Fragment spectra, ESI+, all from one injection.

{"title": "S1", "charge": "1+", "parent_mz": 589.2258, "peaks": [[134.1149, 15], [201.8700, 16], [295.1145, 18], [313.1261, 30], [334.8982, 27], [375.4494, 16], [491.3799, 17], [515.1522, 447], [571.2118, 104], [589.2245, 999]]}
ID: Likely formula C28H38O12 ([M+Na]+, ion C28H38NaO12+). This scan alone may not settle the call. Retention 6.3 min.
Peak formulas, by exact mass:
- 313.1261 C13H22NaO7+
- 515.1522 C24H28NaO11+ (C4H10O lost)
- 589.2245 C28H38NaO12+ precursor

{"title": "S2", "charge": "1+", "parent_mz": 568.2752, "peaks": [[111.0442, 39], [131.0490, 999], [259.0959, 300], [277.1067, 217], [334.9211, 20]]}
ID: Formula candidates: C28H42NO11+ 0.76. The first would be C28H38O11 as [M+NH4]+. If C28H42NO11+: peaks explained: 277.1067 C15H17O5+, 259.0959 C15H15O4+, 131.0490 C9H7O+. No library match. Retention 6.4 min.

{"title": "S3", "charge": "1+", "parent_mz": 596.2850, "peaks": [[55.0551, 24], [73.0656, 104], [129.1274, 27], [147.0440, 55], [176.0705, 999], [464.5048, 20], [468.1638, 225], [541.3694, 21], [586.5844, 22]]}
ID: Formula candidates: C33H42NO9+ 0.58. If C33H42NO9+: peaks explained: 468.1638 C25H26NO8+, 176.0705 C10H10NO2+, 147.0440 C9H7O2+, 73.0656 C4H9O+. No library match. Retention 6.5 min.

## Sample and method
Organism: Veronicastrum virginicum
Mass spectrometer: Orbitrap Fusion
Setting: botanical garden, adult live plants
Material: stem
Title: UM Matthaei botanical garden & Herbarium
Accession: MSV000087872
